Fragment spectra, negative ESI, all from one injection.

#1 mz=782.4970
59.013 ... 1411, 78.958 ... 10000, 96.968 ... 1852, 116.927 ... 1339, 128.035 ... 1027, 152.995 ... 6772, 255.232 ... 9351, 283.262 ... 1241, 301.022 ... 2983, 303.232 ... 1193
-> No confident formula. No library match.

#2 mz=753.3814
59.013 ... 1633 <C2H3O2->, 78.958 ... 10000 <O3P->, 96.968 ... 1871 <H2O4P->, 109.065 ... 7227 <C7H9O->, 116.927 ... 1271, 128.035 ... 1398, 152.995 ... 3911, 241.012 ... 3281, 283.262 ... 4263 <C18H35O2->, 301.011 ... 2542
-> C35H62O15P-; most likely C35H63O15P as [M-H]-. No structure assigned. Likely class: Glycerophospholipids.

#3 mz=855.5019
78.958 ... 10000 <O3P->, 96.959 ... 1262, 96.968 ... 5171 <H2O4P->, 116.928 ... 1066, 152.994 ... 4465, 241.012 ... 1829, 253.217 ... 1978, 255.232 ... 1982 <C16H31O2->, 283.262 ... 1317 <C18H35O2->, 661.042 ... 1130
-> C45H76O13P-; most likely C45H77O13P as [M-H]-. No structure assigned. Likely class: Glycerophospholipids.

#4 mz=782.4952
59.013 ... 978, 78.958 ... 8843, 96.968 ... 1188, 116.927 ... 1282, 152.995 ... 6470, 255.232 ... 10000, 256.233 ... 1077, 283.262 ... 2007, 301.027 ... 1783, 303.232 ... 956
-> No confident formula. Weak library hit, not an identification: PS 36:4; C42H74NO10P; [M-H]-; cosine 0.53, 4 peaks.

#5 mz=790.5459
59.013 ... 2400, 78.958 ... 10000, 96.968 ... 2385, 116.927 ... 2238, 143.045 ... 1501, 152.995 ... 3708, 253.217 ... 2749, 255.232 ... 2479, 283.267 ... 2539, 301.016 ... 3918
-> No confident formula. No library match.

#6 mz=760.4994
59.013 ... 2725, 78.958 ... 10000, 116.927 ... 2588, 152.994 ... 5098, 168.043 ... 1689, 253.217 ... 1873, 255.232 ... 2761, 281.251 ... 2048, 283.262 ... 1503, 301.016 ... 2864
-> No confident formula. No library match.

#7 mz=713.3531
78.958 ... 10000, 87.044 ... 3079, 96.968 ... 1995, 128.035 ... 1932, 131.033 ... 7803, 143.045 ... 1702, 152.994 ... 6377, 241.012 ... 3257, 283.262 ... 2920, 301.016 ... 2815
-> No confident formula. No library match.

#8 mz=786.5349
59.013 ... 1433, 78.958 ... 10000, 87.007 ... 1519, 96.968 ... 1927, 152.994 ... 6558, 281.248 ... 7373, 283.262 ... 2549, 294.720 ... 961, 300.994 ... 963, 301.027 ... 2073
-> No confident formula. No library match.

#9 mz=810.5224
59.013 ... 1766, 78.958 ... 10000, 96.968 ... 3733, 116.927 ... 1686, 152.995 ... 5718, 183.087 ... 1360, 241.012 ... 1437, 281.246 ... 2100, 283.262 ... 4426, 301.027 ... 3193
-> No confident formula. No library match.

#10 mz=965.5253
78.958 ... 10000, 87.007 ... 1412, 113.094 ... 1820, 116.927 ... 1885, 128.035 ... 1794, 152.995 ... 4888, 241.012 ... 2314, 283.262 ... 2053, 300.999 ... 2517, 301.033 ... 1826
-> No confident formula. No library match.

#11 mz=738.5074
59.013 ... 1175 <C2H3O2->, 78.958 ... 10000 <O3P->, 96.968 ... 1666 <H2O4P->, 116.927 ... 3472, 128.035 ... 1225 <C5H6NO3->, 140.011 ... 923 <C2H7NO4P->, 152.995 ... 3491, 243.159 ... 1364 <C13H23O4->, 283.262 ... 1719 <C18H35O2->, 301.033 ... 2147
-> Tentative composition C41H73NO8P-.
Structure candidates for C41H74NO8P [M-H]-, most likely first: CCCCCC=CCC=CCC=CCC=CCCCC(=O)NCCOP(=O)(O)OCC(O)COC(=O)CCCCCCCCCCCCCCC (10%); CCC=CCC=CCC=CCC=CCCCCC(=O)NCCOP(=O)(O)OCC(O)COC(=O)CCCCCCCCCCCCCCCCC (8%); CCC=CCC=CCC=CCCCCCC(=O)NCCOP(=O)(O)OCC(O)COC(=O)CCCCCCCCCC=CCCCCCCCC (4%); none of these (78%)

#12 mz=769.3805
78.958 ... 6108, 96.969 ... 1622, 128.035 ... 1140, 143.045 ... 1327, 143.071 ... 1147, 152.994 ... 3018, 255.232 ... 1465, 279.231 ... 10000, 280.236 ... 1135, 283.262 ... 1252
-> No confident formula. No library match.

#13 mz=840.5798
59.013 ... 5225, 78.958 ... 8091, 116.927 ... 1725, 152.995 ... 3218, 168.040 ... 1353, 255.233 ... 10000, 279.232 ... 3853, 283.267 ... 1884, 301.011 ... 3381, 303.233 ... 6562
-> No confident formula. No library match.

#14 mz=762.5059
59.013 ... 1458 <C2H3O2->, 78.958 ... 10000 <O3P->, 89.023 ... 916 <C3H5O3->, 96.968 ... 925 <H2O4P->, 116.927 ... 1012, 152.995 ... 3120, 168.043 ... 2668 <C4H11NO4P->, 283.262 ... 1677 <C18H35O2->, 301.016 ... 2605, 650.211 ... 800
-> A weak lead: PE 38:6, C43H74NO8P, [M-H]-.

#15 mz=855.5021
78.958 ... 10000 <O3P->, 88.972 ... 762, 96.968 ... 3669 <H2O4P->, 116.928 ... 859, 148.030 ... 922, 152.995 ... 3105, 241.012 ... 1584, 255.232 ... 1494 <C16H31O2->, 283.262 ... 876 <C18H35O2->, 301.033 ... 1909 <C15H9O7->
-> C45H76O13P-; most likely C45H77O13P as [M-H]-. No structure assigned. Likely class: Glycerophospholipids.

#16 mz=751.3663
78.958 ... 10000 <O3P->, 96.968 ... 1917 <H2O4P->, 109.065 ... 2397 <C7H9O->, 116.927 ... 1620, 152.995 ... 3845, 241.012 ... 1497, 255.232 ... 1509 <C16H31O2->, 281.246 ... 1416 <C18H33O2->, 283.262 ... 1997 <C18H35O2->, 301.016 ... 2810 <C4H14O13P->
-> Tentative composition C35H60O15P-. Likely class: Glycerophospholipids.

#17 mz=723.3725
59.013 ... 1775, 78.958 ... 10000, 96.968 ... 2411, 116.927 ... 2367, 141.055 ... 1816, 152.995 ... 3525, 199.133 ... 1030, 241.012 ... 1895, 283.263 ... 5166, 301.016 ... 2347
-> No confident formula. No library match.

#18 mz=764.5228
59.013 ... 2119 <C2H3O2->, 78.958 ... 10000 <O3P->, 96.968 ... 2273 <H2O4P->, 116.927 ... 1124, 128.035 ... 1287 <C5H6NO3->, 152.995 ... 3267, 255.232 ... 1980 <C16H31O2->, 281.251 ... 1225, 283.262 ... 2573 <C18H35O2->, 301.016 ... 3101
-> Tentative composition C43H75NO8P-. A better scan would help confirm this.
Structure candidates for C43H76NO8P [M-H]-, most likely first: CCC=CCC=CCC=CCC=CCC=CCCCCCC(=O)NCCOP(=O)(O)OCC(O)COC(=O)CCCCCCCCCCCCCCC (11%); CCC=CCC=CCC=CCC=CCC=CCCCC(=O)NCCOP(=O)(O)OCC(O)COC(=O)CCCCCCCCCCCCCCCCC (4%); none of these (85%)

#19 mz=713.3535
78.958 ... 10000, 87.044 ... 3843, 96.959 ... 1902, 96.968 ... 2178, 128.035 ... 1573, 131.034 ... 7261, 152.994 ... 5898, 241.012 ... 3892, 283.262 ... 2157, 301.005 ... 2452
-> No confident formula. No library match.

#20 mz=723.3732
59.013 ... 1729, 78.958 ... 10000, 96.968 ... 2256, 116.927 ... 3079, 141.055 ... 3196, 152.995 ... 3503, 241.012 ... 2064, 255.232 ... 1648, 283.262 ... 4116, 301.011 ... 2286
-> No confident formula. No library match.

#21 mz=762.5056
59.013 ... 1381 <C2H3O2->, 78.958 ... 10000 <O3P->, 96.968 ... 782 <H2O4P->, 116.927 ... 925, 152.995 ... 2438, 168.043 ... 1489 <C4H11NO4P->, 255.232 ... 945 <C16H31O2->, 283.262 ... 1185 <C18H35O2->, 301.022 ... 2496, 685.916 ... 834
-> A weak lead: PE 38:6, C43H74NO8P, [M-H]-.

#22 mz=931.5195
78.958 ... 10000 <O3P->, 96.959 ... 1815, 96.968 ... 1515 <H2O4P->, 116.927 ... 2944, 152.995 ... 6323, 187.966 ... 1532, 241.012 ... 2988, 283.262 ... 4573 <C18H35O2->, 301.027 ... 3979, 391.292 ... 1389
-> A weak lead: PI 38:5;O3, C47H81O16P, [M-H]-.

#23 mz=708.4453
59.013 ... 1747 <C2H3O2->, 78.958 ... 10000 <O3P->, 96.968 ... 1670 <H2O4P->, 116.927 ... 1252, 128.035 ... 1361 <C5H6NO3->, 152.995 ... 4136, 171.100 ... 4446, 255.232 ... 4878 <C16H31O2->, 283.262 ... 1995 <C18H35O2->, 301.011 ... 2440
-> A weak lead: PC 27:1;O3, C35H68NO11P, [M-H]-.

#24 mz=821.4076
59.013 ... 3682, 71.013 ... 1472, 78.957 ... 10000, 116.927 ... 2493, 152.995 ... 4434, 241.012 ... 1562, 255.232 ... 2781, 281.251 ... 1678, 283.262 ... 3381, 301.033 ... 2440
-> No confident formula. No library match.

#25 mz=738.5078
59.013 ... 1650 <C2H3O2->, 78.958 ... 10000 <O3P->, 96.968 ... 1447 <H2O4P->, 116.927 ... 3848, 128.035 ... 1305 <C5H6NO3->, 143.045 ... 1375, 152.994 ... 4504, 241.012 ... 2129, 283.262 ... 3333 <C18H35O2->, 301.016 ... 2397
-> Tentative composition C41H73NO8P-. A better scan would help confirm this.
Structure candidates for C41H74NO8P [M-H]-, most likely first: CCCCCC=CCC=CCC=CCC=CCCCC(=O)NCCOP(=O)(O)OCC(O)COC(=O)CCCCCCCCCCCCCCC (7%); CCC=CCC=CCC=CCC=CCCCCC(=O)NCCOP(=O)(O)OCC(O)COC(=O)CCCCCCCCCCCCCCCCC (5%); CCC=CCC=CCC=CCCCCCC(=O)NCCOP(=O)(O)OCC(O)COC(=O)CCCCCCCCCC=CCCCCCCCC (3%); none of these (85%)

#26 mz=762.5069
59.013 ... 1617 <C2H3O2->, 78.958 ... 10000 <O3P->, 96.968 ... 977 <H2O4P->, 116.927 ... 832, 152.995 ... 2502, 168.043 ... 2261 <C4H11NO4P->, 255.232 ... 1359 <C16H31O2->, 283.262 ... 1137 <C18H35O2->, 301.005 ... 1937, 622.191 ... 730
-> A weak lead: PE 38:6, C43H74NO8P, [M-H]-.

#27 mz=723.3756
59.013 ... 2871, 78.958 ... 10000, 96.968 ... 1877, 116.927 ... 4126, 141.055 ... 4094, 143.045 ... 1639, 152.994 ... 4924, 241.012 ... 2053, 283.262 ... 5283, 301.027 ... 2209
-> No confident formula. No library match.

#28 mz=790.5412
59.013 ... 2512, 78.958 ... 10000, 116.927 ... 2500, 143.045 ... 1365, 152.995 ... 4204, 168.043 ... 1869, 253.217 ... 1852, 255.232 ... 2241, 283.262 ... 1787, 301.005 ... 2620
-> No confident formula. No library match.

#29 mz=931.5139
78.957 ... 10000 <O3P->, 87.007 ... 1602 <C3H3O3->, 96.968 ... 1667 <H2O4P->, 116.928 ... 2131, 152.995 ... 4221, 241.012 ... 3157, 283.262 ... 4131 <C18H35O2->, 300.994 ... 1732 <C7H10O11P->, 301.027 ... 3772, 580.839 ... 1376
-> A weak lead: PI 38:5;O3, C47H81O16P, [M-H]-. A better scan would help confirm this.

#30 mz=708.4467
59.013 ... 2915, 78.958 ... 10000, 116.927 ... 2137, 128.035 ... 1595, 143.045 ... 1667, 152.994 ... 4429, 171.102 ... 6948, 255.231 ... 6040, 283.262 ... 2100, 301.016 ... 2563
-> No confident formula. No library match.

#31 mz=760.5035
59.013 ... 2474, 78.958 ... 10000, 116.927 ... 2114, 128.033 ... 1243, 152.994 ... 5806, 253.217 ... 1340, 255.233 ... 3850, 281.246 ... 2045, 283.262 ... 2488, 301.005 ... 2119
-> No confident formula. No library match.

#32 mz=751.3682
78.958 ... 10000 <O3P->, 96.969 ... 1924 <H2O4P->, 109.065 ... 3066 <C7H9O->, 116.927 ... 2361, 152.995 ... 3525, 196.133 ... 1908, 255.232 ... 3499 <C16H31O2->, 281.246 ... 1771 <C18H33O2->, 283.262 ... 1886 <C18H35O2->, 301.039 ... 1658 <C8H13O12->
-> Tentative composition C35H60O15P-. Likely class: Glycerophospholipids.

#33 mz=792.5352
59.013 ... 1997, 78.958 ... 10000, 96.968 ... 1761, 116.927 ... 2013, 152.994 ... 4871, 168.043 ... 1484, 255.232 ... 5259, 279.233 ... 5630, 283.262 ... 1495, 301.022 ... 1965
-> No confident formula. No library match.

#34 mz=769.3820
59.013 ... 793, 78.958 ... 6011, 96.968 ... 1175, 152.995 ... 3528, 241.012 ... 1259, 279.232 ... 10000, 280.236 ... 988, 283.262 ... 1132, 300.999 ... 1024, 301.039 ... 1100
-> No confident formula. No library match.

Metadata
Organism listed for the study: Rattus norvegicus
Acquired on: Thermo Q Exactive HF-X Orbitrap
Method: negative ion mode, reversed phase HSS T3
This injection: material: Rat H9C2 cell line; chromatography: Reversed phase; ACQUITY UPLC HSS T3 (100 x 2.1mm,1.8um)
Study: The metabolic effects of succinylation and desuccinylation of HADHB at lysine 292
Accession: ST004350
